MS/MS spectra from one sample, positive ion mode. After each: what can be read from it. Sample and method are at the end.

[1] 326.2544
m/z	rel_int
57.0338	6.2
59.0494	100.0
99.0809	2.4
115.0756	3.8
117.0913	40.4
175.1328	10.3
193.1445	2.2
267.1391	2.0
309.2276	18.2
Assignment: Precursor loses NH3 to 309.2276. Likely PPG (5), CC(O)COC(C)COC(C)COC(C)COC(C)CO (C15H32O6, [M+NH4]+). Likely class: Organooxygen compounds. Estimated probability 0.70. Observed at 261 s.
Candidates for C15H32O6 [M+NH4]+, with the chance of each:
- PPG (5), CC(O)COC(C)COC(C)COC(C)COC(C)CO (70%)
- OCCCOCCCOCCCOCCCOCCCO (9%)
- CC(O)COCC(C)OC(C)COCC(C)OC(C)CO (3%)
- other (18%)

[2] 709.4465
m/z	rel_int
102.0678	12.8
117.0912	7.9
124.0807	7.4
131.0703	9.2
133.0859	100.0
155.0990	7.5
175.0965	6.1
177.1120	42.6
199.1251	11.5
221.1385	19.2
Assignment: Tentative formulas, best first: C39H66O9P+ 0.18. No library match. Observed at 263 s.

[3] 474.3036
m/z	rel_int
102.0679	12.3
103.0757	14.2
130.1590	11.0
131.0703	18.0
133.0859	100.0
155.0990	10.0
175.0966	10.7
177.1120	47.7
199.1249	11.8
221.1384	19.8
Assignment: Small ions: 130.1590 C8H20N+, 103.0757 C5H11O2+. No confident formula. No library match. Observed at 263 s.

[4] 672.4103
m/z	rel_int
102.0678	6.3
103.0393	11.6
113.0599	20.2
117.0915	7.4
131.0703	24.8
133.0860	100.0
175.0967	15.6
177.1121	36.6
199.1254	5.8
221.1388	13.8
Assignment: Small ions: 117.0915 C6H13O2+, 103.0393 C4H7O3+. Tentative formulas, best first: C38H58NO9+ 0.17; C31H63NO12P+ 0.15. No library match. Observed at 264 s.

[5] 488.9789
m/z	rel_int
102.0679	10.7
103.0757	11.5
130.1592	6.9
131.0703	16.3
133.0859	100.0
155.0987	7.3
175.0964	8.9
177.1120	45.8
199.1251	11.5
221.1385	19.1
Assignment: Small ions: 130.1592 C8H20N+, 103.0757 C5H11O2+. No confident formula. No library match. Observed at 264 s.

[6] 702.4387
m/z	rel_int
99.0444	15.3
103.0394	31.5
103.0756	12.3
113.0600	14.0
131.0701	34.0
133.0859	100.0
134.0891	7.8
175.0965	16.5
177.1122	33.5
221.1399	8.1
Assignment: Small ions: 113.0600 C6H9O2+, 103.0756 C5H11O2+, 103.0394 C4H7O3+, 99.0444 C5H7O2+. Tentative formulas, best first: C43H60NO7+ 0.22; C36H65NO10P+ 0.08. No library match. Observed at 265 s.

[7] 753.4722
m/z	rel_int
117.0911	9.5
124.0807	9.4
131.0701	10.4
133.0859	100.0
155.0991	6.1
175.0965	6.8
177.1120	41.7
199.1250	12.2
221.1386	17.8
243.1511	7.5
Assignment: Tentative formulas, best first: C41H70O10P+ 0.54. The first would be C41H69O10P as [M+H]+. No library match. Observed at 265 s.

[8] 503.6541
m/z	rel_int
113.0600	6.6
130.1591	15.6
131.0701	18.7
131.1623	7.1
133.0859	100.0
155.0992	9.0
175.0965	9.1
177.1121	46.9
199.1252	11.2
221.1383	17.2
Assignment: Small ions: 130.1591 C8H20N+, 113.0600 C6H9O2+. No confident formula. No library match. Observed at 265 s.

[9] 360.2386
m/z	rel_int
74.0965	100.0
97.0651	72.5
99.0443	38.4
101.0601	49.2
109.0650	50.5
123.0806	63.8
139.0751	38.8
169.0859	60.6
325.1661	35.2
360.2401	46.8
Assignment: Tentative composition C18H34NO6+. Estimated probability 0.54. Observed at 267 s.

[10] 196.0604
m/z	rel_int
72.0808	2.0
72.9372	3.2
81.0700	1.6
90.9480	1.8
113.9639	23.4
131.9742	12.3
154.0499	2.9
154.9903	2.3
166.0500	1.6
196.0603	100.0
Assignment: Precursor loses C2H2O to 154.0499. Small ions: 81.0700 C6H9+. No confident formula. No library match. Observed at 272 s.

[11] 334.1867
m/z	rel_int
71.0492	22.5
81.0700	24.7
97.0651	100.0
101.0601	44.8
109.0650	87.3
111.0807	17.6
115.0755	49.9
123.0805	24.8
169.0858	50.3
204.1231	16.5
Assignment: Ion C15H28NO7+, likely [M+NH4]+ of C15H24O7; structure open. Estimated probability 0.81. Observed at 275 s.

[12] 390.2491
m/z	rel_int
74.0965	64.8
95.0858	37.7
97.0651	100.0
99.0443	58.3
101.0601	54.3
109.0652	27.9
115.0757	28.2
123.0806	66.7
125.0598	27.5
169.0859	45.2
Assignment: Tentative composition C19H36NO7+. Estimated probability 0.80. Observed at 277 s.

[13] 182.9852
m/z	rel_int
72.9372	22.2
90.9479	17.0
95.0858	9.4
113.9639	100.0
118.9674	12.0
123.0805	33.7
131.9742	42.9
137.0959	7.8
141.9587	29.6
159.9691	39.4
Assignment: Likely inorganic or metal-containing ion. Estimated probability 0.80. Observed at 278 s.

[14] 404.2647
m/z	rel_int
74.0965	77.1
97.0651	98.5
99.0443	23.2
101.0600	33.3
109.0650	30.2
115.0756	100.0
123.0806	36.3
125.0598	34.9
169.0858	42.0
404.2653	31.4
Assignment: Tentative composition C20H38NO7+. Estimated probability 0.83. Observed at 279 s.

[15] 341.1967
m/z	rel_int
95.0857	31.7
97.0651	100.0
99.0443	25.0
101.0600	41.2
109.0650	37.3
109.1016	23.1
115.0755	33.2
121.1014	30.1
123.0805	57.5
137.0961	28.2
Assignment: Tentative composition C18H29O6+. Estimated probability 0.80. Observed at 279 s.

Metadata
Organism listed for the study: Cyanobacteria
Acquired on: Q Exactive
Study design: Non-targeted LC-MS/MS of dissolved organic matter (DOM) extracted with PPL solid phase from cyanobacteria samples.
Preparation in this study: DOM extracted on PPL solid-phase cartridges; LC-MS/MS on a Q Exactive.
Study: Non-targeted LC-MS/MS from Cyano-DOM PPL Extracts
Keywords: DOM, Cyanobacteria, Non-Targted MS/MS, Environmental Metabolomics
